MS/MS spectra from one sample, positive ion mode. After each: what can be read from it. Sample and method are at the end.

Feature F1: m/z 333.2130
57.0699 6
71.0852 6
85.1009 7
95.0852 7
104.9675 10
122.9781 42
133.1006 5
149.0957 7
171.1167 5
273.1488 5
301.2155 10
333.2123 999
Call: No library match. No formula scored well. By mass alone: 149.0957 C10H13O+, 133.1006 C10H13+, 95.0852 C7H11+, 85.1009 C6H13+, 71.0852 C5H11+, 57.0699 C4H9+. It comes off at 10.5 min.

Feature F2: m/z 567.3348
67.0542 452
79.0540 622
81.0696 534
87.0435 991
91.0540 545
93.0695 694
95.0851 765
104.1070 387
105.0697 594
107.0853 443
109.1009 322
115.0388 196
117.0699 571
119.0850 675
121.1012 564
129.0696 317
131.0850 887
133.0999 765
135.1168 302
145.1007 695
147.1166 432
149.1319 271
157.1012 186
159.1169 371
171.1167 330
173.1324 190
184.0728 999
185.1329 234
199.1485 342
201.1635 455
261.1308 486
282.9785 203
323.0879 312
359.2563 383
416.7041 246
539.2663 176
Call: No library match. No formula scored well. By mass alone: 149.1319 C11H17+, 147.1166 C11H15+, 145.1007 C11H13+, 131.0850 C10H11+, 129.0696 C10H9+, 119.0850 C9H11+, 117.0699 C9H9+, 115.0388 C5H7O3+, 109.1009 C8H13+, 107.0853 C8H11+, 105.0697 C8H9+, 104.1070 C5H14NO+, 95.0851 C7H11+, 93.0695 C7H9+, 91.0540 C7H7+, 87.0435 C4H7O2+, 81.0696 C6H9+, 79.0540 C6H7+, 67.0542 C5H7+. Commonly read as 104.1070 (choline), 91.0540 (benzyl or tropylium), though other structures fit. It comes off at 9.0 min.

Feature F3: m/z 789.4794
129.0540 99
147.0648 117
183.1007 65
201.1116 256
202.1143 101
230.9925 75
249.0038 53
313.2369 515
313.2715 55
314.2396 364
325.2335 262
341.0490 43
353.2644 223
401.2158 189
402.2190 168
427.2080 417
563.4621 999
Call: Tentatively the lipid SQDG 30:0 (C39H74O12S, [M+Na]+). A better scan would help confirm this. It comes off at 11.4 min.
Peak assignments: m/z 563.4621 C33H64NaO5+ | m/z 401.2158 C20H33O8+ | m/z 353.2644 C19H38NaO4+ | m/z 325.2335 C17H34NaO4+ | m/z 313.2715 C19H37O3+ | m/z 313.2369 C18H33O4+ | m/z 249.0038 C6H10NaO7S+ | m/z 230.9925 C6H8NaO6S+ | m/z 201.1116 C10H17O4+ | m/z 183.1007 C10H15O3+ | m/z 147.0648 C6H11O4+ | m/z 129.0540 C6H9O3+

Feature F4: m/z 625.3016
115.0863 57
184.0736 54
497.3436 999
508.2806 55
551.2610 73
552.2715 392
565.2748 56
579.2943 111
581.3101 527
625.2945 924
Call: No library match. No formula scored well. Mass differences fit CO2 to 581.3101, CH2O2 to 579.2943. By mass alone: 115.0863 C5H11N2O+. It comes off at 10.2 min.

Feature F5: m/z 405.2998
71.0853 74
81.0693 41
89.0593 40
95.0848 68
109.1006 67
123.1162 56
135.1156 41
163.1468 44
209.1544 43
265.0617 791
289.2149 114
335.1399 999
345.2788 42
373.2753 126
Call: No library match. No formula scored well. By mass alone: 123.1162 C9H15+, 109.1006 C8H13+, 95.0848 C7H11+, 71.0853 C5H11+. It comes off at 11.1 min.

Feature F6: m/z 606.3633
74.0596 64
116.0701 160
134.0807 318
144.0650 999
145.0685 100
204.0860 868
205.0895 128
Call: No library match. No formula scored well. By mass alone: 144.0650 C6H10NO3+, 134.0807 C5H12NO3+, 116.0701 C5H10NO2+, 74.0596 C3H8NO+. It comes off at 9.0 min.

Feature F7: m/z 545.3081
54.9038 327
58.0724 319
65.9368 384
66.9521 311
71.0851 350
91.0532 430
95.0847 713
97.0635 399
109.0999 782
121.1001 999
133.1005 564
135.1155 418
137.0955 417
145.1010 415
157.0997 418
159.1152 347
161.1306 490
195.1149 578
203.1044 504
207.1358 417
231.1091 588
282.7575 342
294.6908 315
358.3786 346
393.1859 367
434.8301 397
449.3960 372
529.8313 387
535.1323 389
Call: Ion formula probably C29H46NaO8+. Another ion of the same compound would help confirm this. It comes off at 10.5 min.
Peak assignments: m/z 393.1859 C19H30NaO7+ | m/z 159.1152 C12H15+ | m/z 157.0997 C12H13+ | m/z 145.1010 C11H13+ | m/z 137.0955 C9H13O+ | m/z 135.1155 C10H15+ | m/z 133.1005 C10H13+ | m/z 121.1001 C9H13+ | m/z 109.0999 C8H13+ | m/z 97.0635 C6H9O+ | m/z 95.0847 C7H11+ | m/z 91.0532 C7H7+ | m/z 71.0851 C5H11+

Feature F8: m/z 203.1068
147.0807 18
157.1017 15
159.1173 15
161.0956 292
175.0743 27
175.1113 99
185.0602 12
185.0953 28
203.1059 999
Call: Ion formula probably C13H15O2+. Another ion of the same compound would help confirm this. It comes off at 14.8 min.
Peak assignments: m/z 203.1059 precursor | m/z 185.0953 C13H13O+ | m/z 175.1113 C12H15O+ | m/z 175.0743 C11H11O2+ | m/z 161.0956 C11H13O+ | m/z 147.0807 C10H11O+

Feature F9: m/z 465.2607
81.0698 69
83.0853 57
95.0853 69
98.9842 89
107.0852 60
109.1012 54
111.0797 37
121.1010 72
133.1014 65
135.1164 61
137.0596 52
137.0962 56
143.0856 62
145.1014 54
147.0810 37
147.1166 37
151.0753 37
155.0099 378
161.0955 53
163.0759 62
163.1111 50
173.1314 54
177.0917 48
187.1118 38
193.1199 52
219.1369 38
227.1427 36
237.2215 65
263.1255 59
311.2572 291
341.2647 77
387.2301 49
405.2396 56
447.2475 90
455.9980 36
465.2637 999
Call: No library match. No formula scored well. Mass differences fit H2O to 447.2475. By mass alone: 173.1314 C13H17+, 163.1111 C11H15O+, 147.1166 C11H15+, 137.0596 C8H9O2+, 135.1164 C10H15+, 121.1010 C9H13+, 111.0797 C7H11O+, 107.0852 C8H11+, 95.0853 C7H11+, 83.0853 C6H11+, 81.0698 C6H9+. It comes off at 9.4 min.

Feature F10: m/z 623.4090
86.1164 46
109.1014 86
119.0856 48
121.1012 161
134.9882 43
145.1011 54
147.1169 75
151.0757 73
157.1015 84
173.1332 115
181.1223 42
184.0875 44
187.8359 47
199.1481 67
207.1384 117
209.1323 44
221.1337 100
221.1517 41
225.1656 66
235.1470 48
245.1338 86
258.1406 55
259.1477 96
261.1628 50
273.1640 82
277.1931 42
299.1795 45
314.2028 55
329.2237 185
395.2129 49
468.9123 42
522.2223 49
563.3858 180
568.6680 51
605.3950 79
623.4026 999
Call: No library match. No formula scored well. Mass differences fit H2O to 605.3950, C2H4O2 to 563.3858. By mass alone: 121.1012 C9H13+. It comes off at 9.7 min.

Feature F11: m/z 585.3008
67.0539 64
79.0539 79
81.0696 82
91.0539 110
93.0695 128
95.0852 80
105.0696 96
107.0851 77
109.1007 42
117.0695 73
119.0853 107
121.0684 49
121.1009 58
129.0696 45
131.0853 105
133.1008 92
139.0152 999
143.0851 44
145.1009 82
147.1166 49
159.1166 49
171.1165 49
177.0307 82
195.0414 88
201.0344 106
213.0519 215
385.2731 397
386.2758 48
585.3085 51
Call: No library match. No formula scored well. By mass alone: 145.1009 C11H13+, 133.1008 C10H13+, 131.0853 C10H11+, 121.1009 C9H13+, 119.0853 C9H11+, 117.0695 C9H9+, 107.0851 C8H11+, 105.0696 C8H9+, 95.0852 C7H11+, 93.0695 C7H9+, 91.0539 C7H7+, 81.0696 C6H9+, 79.0539 C6H7+, 67.0539 C5H7+. It comes off at 9.1 min.

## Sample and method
Source given for the study: environmental samples
Instrument: LTQ Orbitrap Elite
Site: Imperial Beach
Extract: PPL solid-phase extraction
Setting: pier ocean water
Method: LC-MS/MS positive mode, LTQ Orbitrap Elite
Latitude and longitude as deposited: 32.58 N, 117.14 W
Material: seawater or river water
Dataset: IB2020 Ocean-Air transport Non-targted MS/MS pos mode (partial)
